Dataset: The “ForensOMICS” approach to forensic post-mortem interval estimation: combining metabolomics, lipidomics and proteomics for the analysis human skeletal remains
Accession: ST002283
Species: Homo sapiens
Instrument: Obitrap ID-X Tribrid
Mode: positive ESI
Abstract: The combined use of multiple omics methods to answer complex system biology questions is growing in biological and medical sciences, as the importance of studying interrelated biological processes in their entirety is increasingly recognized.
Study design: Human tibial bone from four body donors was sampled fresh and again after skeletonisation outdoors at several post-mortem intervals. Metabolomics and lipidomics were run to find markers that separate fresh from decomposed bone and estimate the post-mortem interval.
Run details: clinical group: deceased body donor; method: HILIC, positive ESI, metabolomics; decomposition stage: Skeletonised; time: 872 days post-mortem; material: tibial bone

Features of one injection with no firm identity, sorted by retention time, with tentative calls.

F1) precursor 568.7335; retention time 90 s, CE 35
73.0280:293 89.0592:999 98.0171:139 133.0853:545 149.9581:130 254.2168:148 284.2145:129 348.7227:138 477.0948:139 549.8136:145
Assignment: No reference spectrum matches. No confident formula. The spectrum may be mixed.

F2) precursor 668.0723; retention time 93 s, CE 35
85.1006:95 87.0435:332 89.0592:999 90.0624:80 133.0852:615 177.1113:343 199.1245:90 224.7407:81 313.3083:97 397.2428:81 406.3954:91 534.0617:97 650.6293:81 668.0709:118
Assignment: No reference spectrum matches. No confident formula. The spectrum may be mixed.

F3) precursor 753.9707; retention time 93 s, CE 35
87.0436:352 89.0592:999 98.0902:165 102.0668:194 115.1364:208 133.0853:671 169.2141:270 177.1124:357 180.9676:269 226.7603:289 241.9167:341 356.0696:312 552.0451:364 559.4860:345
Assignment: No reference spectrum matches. No confident formula. The spectrum may be mixed.

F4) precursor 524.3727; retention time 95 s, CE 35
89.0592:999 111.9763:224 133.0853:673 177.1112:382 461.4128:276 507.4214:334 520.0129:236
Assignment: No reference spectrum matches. No confident formula. The spectrum may be mixed.

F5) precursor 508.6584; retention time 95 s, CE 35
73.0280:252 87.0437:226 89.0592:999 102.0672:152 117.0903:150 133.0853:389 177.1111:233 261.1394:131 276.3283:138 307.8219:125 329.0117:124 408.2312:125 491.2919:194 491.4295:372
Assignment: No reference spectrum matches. No confident formula.

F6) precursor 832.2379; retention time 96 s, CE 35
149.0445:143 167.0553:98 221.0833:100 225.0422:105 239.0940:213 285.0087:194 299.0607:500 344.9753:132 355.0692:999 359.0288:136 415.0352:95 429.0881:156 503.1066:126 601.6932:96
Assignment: Likely siloxane background ion.

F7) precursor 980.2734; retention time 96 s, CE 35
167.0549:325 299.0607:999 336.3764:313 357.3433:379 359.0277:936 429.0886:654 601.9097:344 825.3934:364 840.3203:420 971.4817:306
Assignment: Likely siloxane background ion. This scan alone may not settle the call.

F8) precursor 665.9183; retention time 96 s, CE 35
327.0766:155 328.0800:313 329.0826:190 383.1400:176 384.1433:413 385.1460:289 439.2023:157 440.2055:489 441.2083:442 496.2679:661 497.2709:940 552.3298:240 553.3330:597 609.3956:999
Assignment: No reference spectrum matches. No confident formula. The spectrum may be mixed.
